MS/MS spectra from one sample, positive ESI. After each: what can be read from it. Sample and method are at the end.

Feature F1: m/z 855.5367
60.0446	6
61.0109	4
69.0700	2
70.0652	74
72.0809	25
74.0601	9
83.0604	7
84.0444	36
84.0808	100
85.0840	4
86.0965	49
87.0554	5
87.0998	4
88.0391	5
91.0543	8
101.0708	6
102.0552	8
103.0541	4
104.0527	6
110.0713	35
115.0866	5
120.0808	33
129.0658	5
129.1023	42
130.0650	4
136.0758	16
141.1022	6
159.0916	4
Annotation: By mass alone: 141.1022 C7H13N2O+, 136.0758 C8H10NO+, 129.1023 C6H13N2O+, 120.0808 C8H10N+, 110.0713 C5H8N3+, 102.0552 C4H8NO2+, 101.0708 C4H9N2O+, 91.0543 C7H7+, 87.0554 C3H7N2O+, 86.0965 C5H12N+, 84.0808 C5H10N+, 84.0444 C4H6NO+, 83.0604 C4H7N2+, 74.0601 C3H8NO+, 72.0809 C4H10N+, 70.0652 C4H8N+, 60.0446 C2H6NO+. Possible markers: 136.0758 (tyrosine immonium), 120.0808 (phenylalanine immonium), 110.0713 (histidine immonium). Eluted at 6.2 min.

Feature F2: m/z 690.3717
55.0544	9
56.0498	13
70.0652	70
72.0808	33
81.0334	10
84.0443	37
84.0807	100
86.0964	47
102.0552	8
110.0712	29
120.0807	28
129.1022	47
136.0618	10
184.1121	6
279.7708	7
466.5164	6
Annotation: By mass alone: 136.0618 C5H6N5+, 129.1022 C6H13N2O+, 120.0807 C8H10N+, 110.0712 C5H8N3+, 102.0552 C4H8NO2+, 86.0964 C5H12N+, 84.0807 C5H10N+, 84.0443 C4H6NO+, 81.0334 C5H5O+, 72.0808 C4H10N+, 70.0652 C4H8N+, 56.0498 C3H6N+, 55.0544 C4H7+. Possible markers: 120.0807 (phenylalanine immonium), 110.0712 (histidine immonium), 86.0964 (leucine or isoleucine immonium). Eluted at 6.3 min.

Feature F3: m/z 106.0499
60.0447	100 = C2H6NO+ (loss of CH2O2)
61.0109	2
64.9274	10
70.0288	2
88.0393	12 = C3H6NO2+ (loss of H2O)
89.0420	5
96.0443	2
106.0497	5 = C3H8NO3+ precursor
Annotation: [M+H]+ of C3H7NO3; a weak lead is SERINE, NC(CO)C(=O)O or something close to it. Confidence 0.63. Eluted at 6.6 min.
Possible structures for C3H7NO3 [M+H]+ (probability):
  41% SERINE, NC(CO)C(=O)O
  59% something else

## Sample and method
Sample origin: Mus musculus
Mass spectrometer: Q Exactive
Preparation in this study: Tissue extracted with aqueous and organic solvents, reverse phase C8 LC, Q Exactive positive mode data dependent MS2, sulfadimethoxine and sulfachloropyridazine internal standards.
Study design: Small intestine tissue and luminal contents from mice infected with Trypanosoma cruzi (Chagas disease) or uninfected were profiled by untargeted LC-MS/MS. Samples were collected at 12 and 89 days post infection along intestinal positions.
Run details: material: small intestine tissue; treatment: Trypanosoma cruzi infection; setting: jejunum; distance from anus: 25 cm; health: Chagas disease; method: C8 reverse phase, positive mode, Q Exactive ddMS2; time: 12 days post infection
Dataset: Mice GIMap Small-Intestine Positive
